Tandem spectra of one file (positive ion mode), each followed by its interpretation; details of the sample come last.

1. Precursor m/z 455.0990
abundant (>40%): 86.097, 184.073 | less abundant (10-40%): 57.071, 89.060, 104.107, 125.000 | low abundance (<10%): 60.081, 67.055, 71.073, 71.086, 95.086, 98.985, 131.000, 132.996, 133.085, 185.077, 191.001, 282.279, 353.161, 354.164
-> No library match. No confident formula. Low-mass fragments fit 104.107 C5H14NO+, 89.060 C4H9O2+, 86.097 C5H12N+, 71.086 C5H11+, 67.055 C5H7+, 60.081 C3H10N+, 57.071 C4H9+. Commonly read as 104.107 (choline), though other structures fit. Elutes at 7.1 min.

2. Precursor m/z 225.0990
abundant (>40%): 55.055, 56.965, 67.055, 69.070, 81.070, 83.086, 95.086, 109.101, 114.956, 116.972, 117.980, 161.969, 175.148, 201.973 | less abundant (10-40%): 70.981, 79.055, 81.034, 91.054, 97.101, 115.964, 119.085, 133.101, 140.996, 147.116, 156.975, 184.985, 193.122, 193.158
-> Likely inorganic or metal-containing ion. This scan alone may not settle the call. Elutes at 7.1 min.

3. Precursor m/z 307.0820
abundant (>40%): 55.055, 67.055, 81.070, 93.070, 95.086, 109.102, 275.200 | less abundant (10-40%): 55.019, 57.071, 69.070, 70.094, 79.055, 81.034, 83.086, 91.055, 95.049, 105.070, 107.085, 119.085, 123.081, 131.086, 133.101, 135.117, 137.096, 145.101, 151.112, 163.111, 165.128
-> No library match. Formula candidates: C15H15O7+, score 0.45. Low-mass fragments fit 131.086 C10H11+, 109.102 C8H13+, 95.086 C7H11+, 93.070 C7H9+, 91.055 C7H7+, 83.086 C6H11+, 81.070 C6H9+, 79.055 C6H7+, 69.070 C5H9+, 67.055 C5H7+, 57.071 C4H9+, 55.055 C4H7+, 55.019 C3H3O+. Commonly read as 91.055 (benzyl or tropylium), though other structures fit. Elutes at 7.1 min.

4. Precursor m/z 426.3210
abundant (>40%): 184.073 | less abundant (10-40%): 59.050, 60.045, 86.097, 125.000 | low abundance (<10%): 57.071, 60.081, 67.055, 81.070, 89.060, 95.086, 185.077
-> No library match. No confident formula. Low-mass fragments fit 89.060 C4H9O2+, 86.097 C5H12N+, 81.070 C6H9+, 67.055 C5H7+, 60.081 C3H10N+, 60.045 C2H6NO+, 59.050 C3H7O+, 57.071 C4H9+. Elutes at 7.2 min.

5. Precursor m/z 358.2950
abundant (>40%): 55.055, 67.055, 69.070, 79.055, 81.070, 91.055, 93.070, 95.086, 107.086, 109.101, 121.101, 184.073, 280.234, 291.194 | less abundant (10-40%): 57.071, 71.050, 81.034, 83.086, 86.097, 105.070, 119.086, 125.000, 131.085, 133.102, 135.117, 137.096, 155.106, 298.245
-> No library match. Formula candidates: C20H40NO4+, score 0.64. Under C20H40NO4+: assigned ions: 155.106 C9H15O2+, 137.096 C9H13O+, 135.117 C10H15+, 133.102 C10H13+, 131.085 C10H11+, 121.101 C9H13+, 119.086 C9H11+, 109.101 C8H13+, 107.086 C8H11+, 105.070 C8H9+, 95.086 C7H11+, 93.070 C7H9+, 91.055 C7H7+, 86.097 C5H12N+, 83.086 C6H11+, 81.070 C6H9+, 81.034 C5H5O+, 79.055 C6H7+, 71.050 C4H7O+, 69.070 C5H9+, 67.055 C5H7+, 57.071 C4H9+, 55.055 C4H7+. Elutes at 7.2 min.

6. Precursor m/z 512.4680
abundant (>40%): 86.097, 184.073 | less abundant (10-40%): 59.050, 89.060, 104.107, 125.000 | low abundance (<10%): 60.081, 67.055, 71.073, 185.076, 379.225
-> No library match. No confident formula. Low-mass fragments fit 104.107 C5H14NO+, 89.060 C4H9O2+, 86.097 C5H12N+, 60.081 C3H10N+, 59.050 C3H7O+. Commonly read as 104.107 (choline), 89.060 (polyethylene glycol unit), though other structures fit. Elutes at 7.2 min.

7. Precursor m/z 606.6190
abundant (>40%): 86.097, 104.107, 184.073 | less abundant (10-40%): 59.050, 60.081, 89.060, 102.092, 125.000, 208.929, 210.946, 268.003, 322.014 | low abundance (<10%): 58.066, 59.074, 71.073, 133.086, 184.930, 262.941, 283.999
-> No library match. No confident formula. Low-mass fragments fit 104.107 C5H14NO+, 89.060 C4H9O2+, 86.097 C5H12N+, 60.081 C3H10N+, 59.050 C3H7O+, 58.066 C3H8N+. Commonly read as 104.107 (choline), though other structures fit. Elutes at 7.2 min.

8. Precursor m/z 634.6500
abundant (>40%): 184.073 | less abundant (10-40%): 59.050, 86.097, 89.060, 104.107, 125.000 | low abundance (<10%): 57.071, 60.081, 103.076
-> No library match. No confident formula. Low-mass fragments fit 104.107 C5H14NO+, 89.060 C4H9O2+, 86.097 C5H12N+, 60.081 C3H10N+, 59.050 C3H7O+. Commonly read as 89.060 (polyethylene glycol unit), though other structures fit. Elutes at 7.2 min.

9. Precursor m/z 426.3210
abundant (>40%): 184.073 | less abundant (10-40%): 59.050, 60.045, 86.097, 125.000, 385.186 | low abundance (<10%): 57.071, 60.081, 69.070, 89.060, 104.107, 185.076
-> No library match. No confident formula. Low-mass fragments fit 104.107 C5H14NO+, 86.097 C5H12N+, 69.070 C5H9+, 60.045 C2H6NO+, 59.050 C3H7O+, 57.071 C4H9+. Elutes at 7.2 min.

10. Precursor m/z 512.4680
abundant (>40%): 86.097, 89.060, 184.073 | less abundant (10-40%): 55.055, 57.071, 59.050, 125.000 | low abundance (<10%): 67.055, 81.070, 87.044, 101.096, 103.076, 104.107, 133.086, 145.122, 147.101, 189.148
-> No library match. No confident formula. Low-mass fragments fit 104.107 C5H14NO+, 89.060 C4H9O2+, 86.097 C5H12N+, 59.050 C3H7O+, 57.071 C4H9+, 55.055 C4H7+. Commonly read as 89.060 (polyethylene glycol unit), though other structures fit. Elutes at 7.2 min.

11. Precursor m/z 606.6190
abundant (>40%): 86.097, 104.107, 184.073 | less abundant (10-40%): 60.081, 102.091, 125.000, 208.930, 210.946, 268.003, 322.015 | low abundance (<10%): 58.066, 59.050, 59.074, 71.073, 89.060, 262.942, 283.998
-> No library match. No confident formula. Low-mass fragments fit 104.107 C5H14NO+, 89.060 C4H9O2+, 86.097 C5H12N+, 60.081 C3H10N+, 59.050 C3H7O+, 58.066 C3H8N+. Commonly read as 104.107 (choline), though other structures fit. Elutes at 7.2 min.

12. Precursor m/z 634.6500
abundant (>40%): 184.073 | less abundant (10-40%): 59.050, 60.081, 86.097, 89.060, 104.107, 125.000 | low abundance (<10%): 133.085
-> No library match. No confident formula. Low-mass fragments fit 104.107 C5H14NO+, 89.060 C4H9O2+, 86.097 C5H12N+, 60.081 C3H10N+, 59.050 C3H7O+. Commonly read as 89.060 (polyethylene glycol unit), though other structures fit. Elutes at 7.2 min.

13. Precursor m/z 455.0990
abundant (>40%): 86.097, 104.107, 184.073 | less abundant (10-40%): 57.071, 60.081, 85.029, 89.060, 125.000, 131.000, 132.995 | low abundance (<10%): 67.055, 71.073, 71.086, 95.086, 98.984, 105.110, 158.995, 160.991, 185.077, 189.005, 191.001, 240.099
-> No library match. No confident formula. Low-mass fragments fit 104.107 C5H14NO+, 89.060 C4H9O2+, 86.097 C5H12N+, 85.029 C4H5O2+, 71.086 C5H11+, 67.055 C5H7+, 60.081 C3H10N+, 57.071 C4H9+. Commonly read as 104.107 (choline), 85.029 (the acylcarnitine marker), though other structures fit. Elutes at 7.2 min.

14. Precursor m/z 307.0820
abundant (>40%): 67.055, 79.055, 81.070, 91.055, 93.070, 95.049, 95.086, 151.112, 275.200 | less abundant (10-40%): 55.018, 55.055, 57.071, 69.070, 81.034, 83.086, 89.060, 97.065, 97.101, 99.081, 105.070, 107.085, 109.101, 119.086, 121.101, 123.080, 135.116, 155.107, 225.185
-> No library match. No confident formula. Low-mass fragments fit 121.101 C9H13+, 105.070 C8H9+, 97.101 C7H13+, 95.086 C7H11+, 91.055 C7H7+, 89.060 C4H9O2+, 83.086 C6H11+, 81.070 C6H9+, 79.055 C6H7+, 69.070 C5H9+, 67.055 C5H7+, 57.071 C4H9+, 55.055 C4H7+, 55.018 C3H3O+. Commonly read as 91.055 (benzyl or tropylium), though other structures fit. Elutes at 7.2 min.

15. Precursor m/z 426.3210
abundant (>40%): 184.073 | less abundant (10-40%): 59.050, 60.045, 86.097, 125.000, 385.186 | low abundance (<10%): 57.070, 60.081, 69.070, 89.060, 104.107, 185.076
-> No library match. No confident formula. Low-mass fragments fit 104.107 C5H14NO+, 89.060 C4H9O2+, 86.097 C5H12N+, 60.081 C3H10N+, 60.045 C2H6NO+, 59.050 C3H7O+, 57.070 C4H9+. Elutes at 7.2 min.

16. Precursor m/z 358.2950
abundant (>40%): 294.214 | less abundant (10-40%): 55.055 [C4H7+], 67.055 [C5H7+], 71.086 [C5H11+], 79.055 [C6H7+], 81.070 [C6H9+], 83.086 [C6H11+], 93.070 [C7H9+], 95.086 [C7H11+], 97.101 [C7H13+], 99.081 [C6H11O+], 107.086 [C8H11+], 184.073, 293.210 | low abundance (<10%): 69.070 [C5H9+], 86.097 [C5H12N+], 121.101 [C9H13+], 125.096 [C8H13O+], 173.117 [C9H17O3+], 194.126, 308.229, 342.196
-> Best ion formula, uncertain: C20H40NO4+. Elutes at 7.2 min.

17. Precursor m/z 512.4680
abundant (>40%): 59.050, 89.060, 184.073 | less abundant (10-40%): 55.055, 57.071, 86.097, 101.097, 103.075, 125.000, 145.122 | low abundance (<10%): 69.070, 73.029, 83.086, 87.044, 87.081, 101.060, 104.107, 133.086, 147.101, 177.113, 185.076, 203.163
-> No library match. No confident formula. Low-mass fragments fit 104.107 C5H14NO+, 89.060 C4H9O2+, 87.044 C4H7O2+, 86.097 C5H12N+, 83.086 C6H11+, 73.029 C3H5O2+, 69.070 C5H9+, 59.050 C3H7O+, 57.071 C4H9+, 55.055 C4H7+. Commonly read as 89.060 (polyethylene glycol unit), though other structures fit. Elutes at 7.2 min.

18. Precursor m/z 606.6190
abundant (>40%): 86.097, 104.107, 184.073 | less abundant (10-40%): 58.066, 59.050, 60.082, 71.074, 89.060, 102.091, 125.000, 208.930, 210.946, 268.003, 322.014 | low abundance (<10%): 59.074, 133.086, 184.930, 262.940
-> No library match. No confident formula. Low-mass fragments fit 104.107 C5H14NO+, 89.060 C4H9O2+, 86.097 C5H12N+, 60.082 C3H10N+, 59.050 C3H7O+, 58.066 C3H8N+. Commonly read as 104.107 (choline), 89.060 (polyethylene glycol unit), though other structures fit. Elutes at 7.2 min.

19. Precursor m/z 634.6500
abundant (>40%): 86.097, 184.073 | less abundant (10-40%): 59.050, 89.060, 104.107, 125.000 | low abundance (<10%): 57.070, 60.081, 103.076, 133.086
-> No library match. No confident formula. Low-mass fragments fit 104.107 C5H14NO+, 89.060 C4H9O2+, 86.097 C5H12N+, 60.081 C3H10N+, 59.050 C3H7O+, 57.070 C4H9+. Commonly read as 89.060 (polyethylene glycol unit), though other structures fit. Elutes at 7.2 min.

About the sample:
Organism or sample type: Papio
Mass spectrometer: Q Exactive
Preparation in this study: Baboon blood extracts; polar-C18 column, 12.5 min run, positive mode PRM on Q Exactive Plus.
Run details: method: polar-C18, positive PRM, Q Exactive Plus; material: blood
Data set: Massive UTEP BB Pos PRM 04192019
Repository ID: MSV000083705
